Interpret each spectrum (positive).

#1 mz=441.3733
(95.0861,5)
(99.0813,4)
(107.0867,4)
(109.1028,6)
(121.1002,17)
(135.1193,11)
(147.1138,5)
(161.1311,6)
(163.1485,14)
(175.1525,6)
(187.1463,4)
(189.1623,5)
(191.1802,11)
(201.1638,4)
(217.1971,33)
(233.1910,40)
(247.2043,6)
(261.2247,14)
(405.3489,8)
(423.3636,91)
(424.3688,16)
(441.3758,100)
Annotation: Low-mass fragments fit 163.1485 C12H19+. No formula scored well. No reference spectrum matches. Eluted at 8.4 min.

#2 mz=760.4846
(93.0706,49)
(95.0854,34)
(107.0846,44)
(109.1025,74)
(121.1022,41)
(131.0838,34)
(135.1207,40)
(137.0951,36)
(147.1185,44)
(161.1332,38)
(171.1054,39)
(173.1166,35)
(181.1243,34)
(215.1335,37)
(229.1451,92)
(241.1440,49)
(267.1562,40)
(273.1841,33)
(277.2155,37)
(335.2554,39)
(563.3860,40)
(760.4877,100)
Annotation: Low-mass fragments fit 107.0846 C8H11+, 95.0854 C7H11+. No formula scored well. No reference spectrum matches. Eluted at 8.3 min.

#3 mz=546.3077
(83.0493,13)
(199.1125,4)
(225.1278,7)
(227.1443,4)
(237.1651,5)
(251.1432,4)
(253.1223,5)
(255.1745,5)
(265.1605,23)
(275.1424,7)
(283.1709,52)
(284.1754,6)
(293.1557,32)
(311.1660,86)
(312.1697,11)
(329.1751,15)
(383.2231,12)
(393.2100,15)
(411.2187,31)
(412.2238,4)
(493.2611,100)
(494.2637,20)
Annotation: The ion is C30H44NO8+. Eluted at 8.4 min.

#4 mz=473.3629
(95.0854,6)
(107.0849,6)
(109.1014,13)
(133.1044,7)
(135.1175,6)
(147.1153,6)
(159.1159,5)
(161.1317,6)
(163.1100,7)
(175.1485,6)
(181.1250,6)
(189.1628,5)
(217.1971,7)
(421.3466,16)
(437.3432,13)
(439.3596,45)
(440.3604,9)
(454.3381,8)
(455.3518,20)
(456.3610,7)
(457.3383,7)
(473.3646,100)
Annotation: Neutral losses: H2O to 455.3518. Low-mass fragments fit 161.1317 C12H17+, 159.1159 C12H15+, 109.1014 C8H13+, 107.0849 C8H11+, 95.0854 C7H11+. No formula scored well. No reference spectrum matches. Eluted at 8.2 min.

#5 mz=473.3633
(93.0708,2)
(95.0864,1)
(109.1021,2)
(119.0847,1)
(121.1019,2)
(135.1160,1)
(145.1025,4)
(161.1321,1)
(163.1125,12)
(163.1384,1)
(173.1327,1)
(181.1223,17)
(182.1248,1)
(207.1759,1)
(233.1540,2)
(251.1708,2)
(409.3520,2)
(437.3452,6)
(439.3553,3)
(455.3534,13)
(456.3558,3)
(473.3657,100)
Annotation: Low-mass fragments fit 173.1327 C13H17+, 161.1321 C12H17+, 135.1160 C10H15+, 119.0847 C9H11+. No formula scored well. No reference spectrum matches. Eluted at 8.4 min.

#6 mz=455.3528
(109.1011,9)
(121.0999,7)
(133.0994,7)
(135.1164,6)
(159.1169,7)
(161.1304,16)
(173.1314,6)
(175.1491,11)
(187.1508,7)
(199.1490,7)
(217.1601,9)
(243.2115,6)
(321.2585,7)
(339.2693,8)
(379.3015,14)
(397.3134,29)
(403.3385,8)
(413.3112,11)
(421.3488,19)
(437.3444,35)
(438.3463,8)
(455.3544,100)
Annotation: Low-mass fragments fit 173.1314 C13H17+, 159.1169 C12H15+, 135.1164 C10H15+, 109.1011 C8H13+. No formula scored well. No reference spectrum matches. Eluted at 8.7 min.

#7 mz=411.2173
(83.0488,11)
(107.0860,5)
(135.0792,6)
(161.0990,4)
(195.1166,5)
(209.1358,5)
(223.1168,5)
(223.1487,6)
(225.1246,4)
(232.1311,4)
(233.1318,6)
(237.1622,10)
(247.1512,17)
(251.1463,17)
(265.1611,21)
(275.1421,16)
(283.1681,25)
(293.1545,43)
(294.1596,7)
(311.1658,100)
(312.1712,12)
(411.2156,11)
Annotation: Ion formula probably C25H31O5+. Eluted at 8.5 min.

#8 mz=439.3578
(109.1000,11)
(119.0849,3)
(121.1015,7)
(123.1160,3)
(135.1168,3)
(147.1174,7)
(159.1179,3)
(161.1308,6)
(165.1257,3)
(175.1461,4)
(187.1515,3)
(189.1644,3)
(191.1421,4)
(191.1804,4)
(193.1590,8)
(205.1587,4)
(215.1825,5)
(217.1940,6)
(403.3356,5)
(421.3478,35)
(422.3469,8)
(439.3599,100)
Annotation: Neutral losses: 2 H2O to 403.3356. Low-mass fragments fit 135.1168 C10H15+, 123.1160 C9H15+, 119.0849 C9H11+. No formula scored well. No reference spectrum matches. Eluted at 8.3 min.

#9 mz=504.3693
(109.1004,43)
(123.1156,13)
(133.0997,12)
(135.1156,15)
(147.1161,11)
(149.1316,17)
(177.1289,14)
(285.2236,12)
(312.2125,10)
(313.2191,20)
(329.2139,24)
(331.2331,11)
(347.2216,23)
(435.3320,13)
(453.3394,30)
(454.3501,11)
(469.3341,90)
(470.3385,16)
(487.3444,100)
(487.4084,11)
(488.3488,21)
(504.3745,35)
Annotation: The ion is C30H50NO5+. This scan alone may not settle the call. Eluted at 8.7 min.

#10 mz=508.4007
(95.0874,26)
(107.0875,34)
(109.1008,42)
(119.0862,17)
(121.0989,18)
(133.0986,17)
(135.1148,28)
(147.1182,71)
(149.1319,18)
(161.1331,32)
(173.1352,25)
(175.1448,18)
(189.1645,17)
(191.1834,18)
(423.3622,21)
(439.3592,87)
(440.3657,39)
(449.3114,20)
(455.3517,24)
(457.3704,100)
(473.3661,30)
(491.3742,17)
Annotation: Ion formula probably C30H54NO5+. Eluted at 8.2 min.

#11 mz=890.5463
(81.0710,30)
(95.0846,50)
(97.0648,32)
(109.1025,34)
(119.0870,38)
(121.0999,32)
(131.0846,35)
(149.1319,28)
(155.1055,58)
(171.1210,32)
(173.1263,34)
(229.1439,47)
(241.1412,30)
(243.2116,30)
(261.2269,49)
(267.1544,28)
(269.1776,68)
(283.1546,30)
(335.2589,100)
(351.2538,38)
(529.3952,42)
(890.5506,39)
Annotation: Ion formula probably C45H80NO16+. Eluted at 8.3 min.
Peaks:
- 890.5506 = C45H80NO16+ precursor
- 351.2538 = C21H35O4+
- 335.2589 = C24H33N+•
- 283.1546 = C15H23O5+
- 269.1776 = C18H23NO+•
- 229.1439 = C12H21O4+
- 155.1055 = C9H15O2+
- 149.1319 = C11H17+
- 131.0846 = C10H11+
- 97.0648 = C6H9O+
- 95.0846 = C7H11+

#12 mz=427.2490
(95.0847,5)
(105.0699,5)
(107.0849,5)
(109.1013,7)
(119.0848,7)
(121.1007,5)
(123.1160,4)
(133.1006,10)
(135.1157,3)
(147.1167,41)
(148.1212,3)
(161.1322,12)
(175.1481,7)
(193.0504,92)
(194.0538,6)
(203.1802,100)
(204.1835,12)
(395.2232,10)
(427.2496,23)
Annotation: The ion is C26H35O5+. Eluted at 8.5 min.

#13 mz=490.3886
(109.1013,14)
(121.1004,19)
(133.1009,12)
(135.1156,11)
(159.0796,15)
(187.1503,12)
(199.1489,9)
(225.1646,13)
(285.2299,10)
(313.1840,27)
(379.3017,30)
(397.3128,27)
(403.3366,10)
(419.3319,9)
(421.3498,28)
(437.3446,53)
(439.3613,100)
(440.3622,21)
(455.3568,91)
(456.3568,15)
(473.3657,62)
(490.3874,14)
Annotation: The ion is C30H52NO4+. This scan alone may not settle the call. Eluted at 8.2 min.

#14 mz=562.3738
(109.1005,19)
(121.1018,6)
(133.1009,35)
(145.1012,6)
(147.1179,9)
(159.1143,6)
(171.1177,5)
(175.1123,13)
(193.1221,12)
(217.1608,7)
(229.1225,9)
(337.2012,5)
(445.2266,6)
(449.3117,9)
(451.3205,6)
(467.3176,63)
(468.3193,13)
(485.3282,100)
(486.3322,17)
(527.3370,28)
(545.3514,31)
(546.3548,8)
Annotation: Likely formula C32H48O7 ([M+NH4]+, ion C32H52NO7+). Eluted at 8.3 min.

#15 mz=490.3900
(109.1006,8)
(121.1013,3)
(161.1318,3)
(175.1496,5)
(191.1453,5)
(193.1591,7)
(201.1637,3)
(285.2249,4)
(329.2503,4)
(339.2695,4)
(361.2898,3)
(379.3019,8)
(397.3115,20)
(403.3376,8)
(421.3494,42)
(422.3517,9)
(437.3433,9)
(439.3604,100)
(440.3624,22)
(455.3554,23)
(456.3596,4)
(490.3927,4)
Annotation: The ion is C30H52NO4+. Another ion of the same compound would help confirm this. Eluted at 8.7 min.

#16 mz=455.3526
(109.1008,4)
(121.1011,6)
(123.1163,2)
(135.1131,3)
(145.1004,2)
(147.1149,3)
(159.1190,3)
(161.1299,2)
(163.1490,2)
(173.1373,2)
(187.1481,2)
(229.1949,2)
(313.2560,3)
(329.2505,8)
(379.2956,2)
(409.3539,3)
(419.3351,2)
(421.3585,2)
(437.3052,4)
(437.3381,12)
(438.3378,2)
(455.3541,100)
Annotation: Low-mass fragments fit 145.1004 C11H13+, 123.1163 C9H15+, 109.1008 C8H13+. No formula scored well. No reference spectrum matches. Eluted at 8.5 min.

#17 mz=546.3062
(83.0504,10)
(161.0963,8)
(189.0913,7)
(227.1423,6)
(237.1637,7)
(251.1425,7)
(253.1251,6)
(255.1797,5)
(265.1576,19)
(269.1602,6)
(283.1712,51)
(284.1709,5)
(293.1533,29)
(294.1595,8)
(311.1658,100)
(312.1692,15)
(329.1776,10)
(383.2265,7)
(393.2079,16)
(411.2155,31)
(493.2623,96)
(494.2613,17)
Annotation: Likely formula C30H40O8 ([M+NH4]+, ion C30H44NO8+). Eluted at 8.3 min.

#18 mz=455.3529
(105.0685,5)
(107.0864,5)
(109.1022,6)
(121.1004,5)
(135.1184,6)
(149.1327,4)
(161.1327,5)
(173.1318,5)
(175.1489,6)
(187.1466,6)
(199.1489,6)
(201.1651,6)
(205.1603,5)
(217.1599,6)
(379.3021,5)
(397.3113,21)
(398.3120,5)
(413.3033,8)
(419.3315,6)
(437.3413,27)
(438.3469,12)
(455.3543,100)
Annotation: Neutral losses: H2O to 437.3413, 2 H2O to 419.3315, C3H6 to 413.3033. Low-mass fragments fit 173.1318 C13H17+, 161.1327 C12H17+, 149.1327 C11H17+. No formula scored well. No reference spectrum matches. Eluted at 8.8 min.

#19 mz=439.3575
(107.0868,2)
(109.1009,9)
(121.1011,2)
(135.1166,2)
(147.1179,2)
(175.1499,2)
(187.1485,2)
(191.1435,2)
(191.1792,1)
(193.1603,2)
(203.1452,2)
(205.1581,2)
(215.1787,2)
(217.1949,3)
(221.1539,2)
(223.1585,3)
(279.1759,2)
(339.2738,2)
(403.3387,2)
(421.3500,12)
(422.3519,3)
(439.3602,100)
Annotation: Low-mass fragments fit 135.1166 C10H15+, 109.1009 C8H13+. No formula scored well. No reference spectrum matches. Eluted at 8.7 min.

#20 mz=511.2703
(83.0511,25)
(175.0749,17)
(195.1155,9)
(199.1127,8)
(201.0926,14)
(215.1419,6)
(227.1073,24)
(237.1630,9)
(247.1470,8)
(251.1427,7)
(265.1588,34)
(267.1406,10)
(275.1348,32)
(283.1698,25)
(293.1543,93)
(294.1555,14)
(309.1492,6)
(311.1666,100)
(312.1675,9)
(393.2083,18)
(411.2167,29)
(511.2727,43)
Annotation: Likely formula C30H38O7 ([M+H]+, ion C30H39O7+). Eluted at 8.5 min.

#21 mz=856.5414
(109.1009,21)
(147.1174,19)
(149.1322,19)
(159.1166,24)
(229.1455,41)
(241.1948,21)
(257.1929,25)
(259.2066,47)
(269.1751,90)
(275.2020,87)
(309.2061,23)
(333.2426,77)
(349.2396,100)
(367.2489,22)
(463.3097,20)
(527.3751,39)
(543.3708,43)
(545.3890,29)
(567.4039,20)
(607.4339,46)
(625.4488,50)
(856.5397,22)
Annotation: Low-mass fragments fit 159.1166 C12H15+, 149.1322 C11H17+, 109.1009 C8H13+. No formula scored well. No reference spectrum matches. Eluted at 8.3 min.

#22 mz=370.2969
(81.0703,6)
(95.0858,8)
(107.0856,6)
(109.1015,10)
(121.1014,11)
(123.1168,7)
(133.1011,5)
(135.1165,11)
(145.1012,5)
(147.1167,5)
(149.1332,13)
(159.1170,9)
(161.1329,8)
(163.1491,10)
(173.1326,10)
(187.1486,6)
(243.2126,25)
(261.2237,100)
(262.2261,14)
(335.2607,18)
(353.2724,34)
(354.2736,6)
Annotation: Ion formula probably C21H40NO4+. This scan alone may not settle the call. Eluted at 8.2 min.

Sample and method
Species: Euphorbia segetalis
Mass spectrometer: Maxis II q-TOF
Preparation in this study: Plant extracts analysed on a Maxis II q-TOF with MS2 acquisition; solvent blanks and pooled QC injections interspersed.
Project: Various plant parts
Keywords: Euphorbia, LC-MS
